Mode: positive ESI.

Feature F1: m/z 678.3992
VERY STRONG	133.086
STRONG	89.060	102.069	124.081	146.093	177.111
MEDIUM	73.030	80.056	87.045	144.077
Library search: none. Formula: undetermined. Fragments with one fitting formula: 89.060 C4H9O2+. Retention 5.1 min.

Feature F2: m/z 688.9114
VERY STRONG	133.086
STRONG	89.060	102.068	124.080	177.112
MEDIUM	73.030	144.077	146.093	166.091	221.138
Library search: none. Formula: undetermined. Retention 5.1 min.

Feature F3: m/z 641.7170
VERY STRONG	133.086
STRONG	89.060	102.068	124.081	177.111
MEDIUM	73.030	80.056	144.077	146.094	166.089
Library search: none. Formula: undetermined. Fragments with one fitting formula: 89.060 C4H9O2+. Retention 5.1 min.

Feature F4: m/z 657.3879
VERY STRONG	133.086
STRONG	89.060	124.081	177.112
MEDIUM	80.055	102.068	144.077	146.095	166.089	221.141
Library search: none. Formula: undetermined. Fragments with one fitting formula: 89.060 C4H9O2+. Retention 5.2 min.

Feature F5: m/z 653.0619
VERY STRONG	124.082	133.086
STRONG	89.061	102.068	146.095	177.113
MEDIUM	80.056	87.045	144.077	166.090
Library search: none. Formula: undetermined. Retention 5.2 min.

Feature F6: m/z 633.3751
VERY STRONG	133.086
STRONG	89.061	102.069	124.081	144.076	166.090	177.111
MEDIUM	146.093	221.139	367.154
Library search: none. Formula: undetermined. Retention 5.2 min.

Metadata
Species: Homo sapiens
MS platform: impact
Study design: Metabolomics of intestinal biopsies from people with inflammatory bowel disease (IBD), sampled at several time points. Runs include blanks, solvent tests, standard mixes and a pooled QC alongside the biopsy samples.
Sample metadata: clinical group: inflammatory bowel disease; material: intestinal biopsy
Keywords: IBD, Biopsy, GNPS, metabolomics
